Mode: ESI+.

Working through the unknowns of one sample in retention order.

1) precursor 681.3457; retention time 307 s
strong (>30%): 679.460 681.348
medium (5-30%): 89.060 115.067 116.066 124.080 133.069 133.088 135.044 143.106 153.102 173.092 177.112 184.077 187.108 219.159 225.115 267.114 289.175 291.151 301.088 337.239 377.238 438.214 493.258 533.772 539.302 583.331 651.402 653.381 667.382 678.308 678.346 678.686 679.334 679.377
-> Small ions: 173.092 C7H13N2O3+, 153.102 C8H13N2O+, 89.060 C4H9O2+. Often a marker: 89.060 (polyethylene glycol unit); isomers are possible.

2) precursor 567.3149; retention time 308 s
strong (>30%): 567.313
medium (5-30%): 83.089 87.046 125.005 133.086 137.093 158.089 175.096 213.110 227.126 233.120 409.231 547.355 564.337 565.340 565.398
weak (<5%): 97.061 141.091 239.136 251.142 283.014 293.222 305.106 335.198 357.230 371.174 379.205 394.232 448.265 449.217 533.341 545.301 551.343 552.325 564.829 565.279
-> Ion formula probably C28H48NaO10+. This scan alone may not settle the call.

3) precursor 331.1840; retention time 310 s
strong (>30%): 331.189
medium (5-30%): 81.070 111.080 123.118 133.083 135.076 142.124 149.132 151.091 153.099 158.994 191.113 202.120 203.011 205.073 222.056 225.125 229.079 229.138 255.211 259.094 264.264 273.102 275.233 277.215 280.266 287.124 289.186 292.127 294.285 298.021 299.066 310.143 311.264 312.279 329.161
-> Small ions: 149.132 C11H17+, 111.080 C7H11O+, 81.070 C6H9+.

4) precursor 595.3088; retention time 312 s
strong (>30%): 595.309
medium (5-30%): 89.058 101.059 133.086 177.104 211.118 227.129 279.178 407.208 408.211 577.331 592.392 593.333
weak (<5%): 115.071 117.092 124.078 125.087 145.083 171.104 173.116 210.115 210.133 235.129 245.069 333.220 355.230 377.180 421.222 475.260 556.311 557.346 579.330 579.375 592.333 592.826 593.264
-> Small ions: 133.086 C6H13O3+, 117.092 C6H13O2+. Often a marker: 133.086 (polyethylene glycol unit); isomers are possible.

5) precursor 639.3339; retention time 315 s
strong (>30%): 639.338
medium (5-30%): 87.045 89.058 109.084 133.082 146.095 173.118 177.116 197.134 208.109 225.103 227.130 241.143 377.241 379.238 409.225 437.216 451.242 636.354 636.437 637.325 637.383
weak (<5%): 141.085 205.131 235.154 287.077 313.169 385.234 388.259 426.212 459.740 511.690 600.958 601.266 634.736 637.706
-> Ion formula probably C31H52NaO12+. This scan alone may not settle the call.

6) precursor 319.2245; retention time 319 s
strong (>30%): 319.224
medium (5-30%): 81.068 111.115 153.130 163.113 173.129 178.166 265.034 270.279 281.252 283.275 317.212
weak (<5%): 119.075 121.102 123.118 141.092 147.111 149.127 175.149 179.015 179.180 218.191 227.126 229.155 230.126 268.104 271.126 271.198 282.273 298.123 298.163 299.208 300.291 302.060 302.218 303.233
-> Ion formula probably C18H32NaO3+. Another ion of the same compound would help confirm this.

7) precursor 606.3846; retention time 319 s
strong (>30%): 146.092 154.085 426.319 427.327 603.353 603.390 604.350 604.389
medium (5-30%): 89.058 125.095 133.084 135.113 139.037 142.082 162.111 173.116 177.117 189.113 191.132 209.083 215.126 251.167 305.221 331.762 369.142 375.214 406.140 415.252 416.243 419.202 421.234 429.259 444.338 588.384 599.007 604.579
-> Ion formula probably C30H56NO11+. The call may need more than this one scan.

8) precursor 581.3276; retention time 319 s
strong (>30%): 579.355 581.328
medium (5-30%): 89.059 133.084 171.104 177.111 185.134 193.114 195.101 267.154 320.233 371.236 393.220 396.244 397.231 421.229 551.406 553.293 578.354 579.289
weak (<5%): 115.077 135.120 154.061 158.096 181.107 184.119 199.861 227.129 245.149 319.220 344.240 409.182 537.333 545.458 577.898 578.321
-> Small ions: 154.061 C6H8N3O2+.

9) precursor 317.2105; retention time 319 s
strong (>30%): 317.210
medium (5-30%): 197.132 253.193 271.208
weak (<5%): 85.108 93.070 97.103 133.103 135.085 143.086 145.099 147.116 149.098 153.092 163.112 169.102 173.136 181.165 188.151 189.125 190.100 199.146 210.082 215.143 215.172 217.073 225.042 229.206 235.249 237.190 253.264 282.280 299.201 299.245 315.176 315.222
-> Likely formula C20H28O3 ([M+H]+, ion C20H29O3+).

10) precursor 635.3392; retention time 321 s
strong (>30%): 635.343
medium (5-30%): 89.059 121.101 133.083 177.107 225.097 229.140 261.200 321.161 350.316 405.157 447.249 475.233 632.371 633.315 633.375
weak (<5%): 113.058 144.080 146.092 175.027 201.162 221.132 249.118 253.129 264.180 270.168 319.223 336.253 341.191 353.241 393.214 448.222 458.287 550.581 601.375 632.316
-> Ion formula probably C30H47N6O9+. The call may need more than this one scan. Confidence 0.67.
Annotated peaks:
635.343 C30H47N6O9+ (precursor)
458.287 C22H40N3O7+
448.222 C23H32N2O7+•
447.249 C24H35N2O6+
393.214 C19H29N4O5+
350.316 C21H40N3O+
336.253 C20H34NO3+
321.161 C20H21N2O2+
270.168 C12H22N4O3+•
253.129 C11H17N4O3+
229.140 C8H17N6O2+
225.097 C8H17O7+
221.132 C17H17+
175.027 C9H5NO3+•
146.092 C5H12N3O2+
144.080 C10H10N+
121.101 C9H13+
89.059 C4H9O2+

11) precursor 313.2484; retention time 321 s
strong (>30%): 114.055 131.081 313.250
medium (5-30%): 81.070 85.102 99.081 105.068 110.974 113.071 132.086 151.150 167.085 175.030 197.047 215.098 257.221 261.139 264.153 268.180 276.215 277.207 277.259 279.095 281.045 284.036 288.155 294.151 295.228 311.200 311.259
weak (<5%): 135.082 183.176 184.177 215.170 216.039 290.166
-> Likely formula C17H32N2O3 ([M+H]+, ion C17H33N2O3+). Confidence 0.80.
Annotated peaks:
313.250 C17H33N2O3+ (precursor)
167.085 C13H11+
131.081 C5H11N2O2+
114.055 C5H8NO2+
113.071 C5H9N2O+
99.081 C6H11O+
85.102 C6H13+
81.070 C6H9+

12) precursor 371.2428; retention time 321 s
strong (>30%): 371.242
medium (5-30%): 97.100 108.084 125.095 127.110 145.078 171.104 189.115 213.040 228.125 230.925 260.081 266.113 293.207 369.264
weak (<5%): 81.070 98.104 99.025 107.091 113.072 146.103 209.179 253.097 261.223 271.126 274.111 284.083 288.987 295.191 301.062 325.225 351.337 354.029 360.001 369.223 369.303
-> Ion formula probably C20H35O6+. This scan alone may not settle the call.

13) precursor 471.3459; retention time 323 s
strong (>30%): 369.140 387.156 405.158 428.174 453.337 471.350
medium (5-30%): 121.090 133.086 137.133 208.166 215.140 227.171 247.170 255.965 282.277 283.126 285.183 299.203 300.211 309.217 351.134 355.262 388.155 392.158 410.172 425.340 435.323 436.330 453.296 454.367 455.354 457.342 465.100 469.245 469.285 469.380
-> Precursor loses CH2O2 to 425.340. Small ions: 133.086 C6H13O3+. Often a marker: 133.086 (polyethylene glycol unit); isomers are possible.

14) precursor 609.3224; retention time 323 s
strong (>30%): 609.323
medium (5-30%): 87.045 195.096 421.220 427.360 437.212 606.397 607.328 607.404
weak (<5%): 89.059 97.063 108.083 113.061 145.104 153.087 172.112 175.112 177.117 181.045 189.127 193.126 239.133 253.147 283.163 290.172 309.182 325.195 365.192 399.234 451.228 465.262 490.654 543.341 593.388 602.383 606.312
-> Ion formula probably C30H50NaO11+. Another ion of the same compound would help confirm this.

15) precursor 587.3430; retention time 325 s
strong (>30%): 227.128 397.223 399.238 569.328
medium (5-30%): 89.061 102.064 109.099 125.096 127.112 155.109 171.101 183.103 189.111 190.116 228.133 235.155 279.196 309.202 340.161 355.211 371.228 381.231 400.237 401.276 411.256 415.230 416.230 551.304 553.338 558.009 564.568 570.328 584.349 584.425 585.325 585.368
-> Ion formula probably C30H51O11+. This scan alone may not settle the call. Confidence 0.82.
Annotated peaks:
399.238 C21H35O7+
397.223 C21H33O7+
371.228 C16H35O9+
355.211 C19H31O6+
279.196 C17H27O3+
227.128 C12H19O4+
171.101 C9H15O3+
127.112 C8H15O+
125.096 C8H13O+

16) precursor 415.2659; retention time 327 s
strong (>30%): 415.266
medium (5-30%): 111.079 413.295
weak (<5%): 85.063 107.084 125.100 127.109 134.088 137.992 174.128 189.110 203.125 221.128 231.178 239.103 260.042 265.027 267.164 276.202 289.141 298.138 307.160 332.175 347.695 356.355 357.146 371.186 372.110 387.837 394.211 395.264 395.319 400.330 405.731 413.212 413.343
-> Small ions: 174.128 C12H16N+.
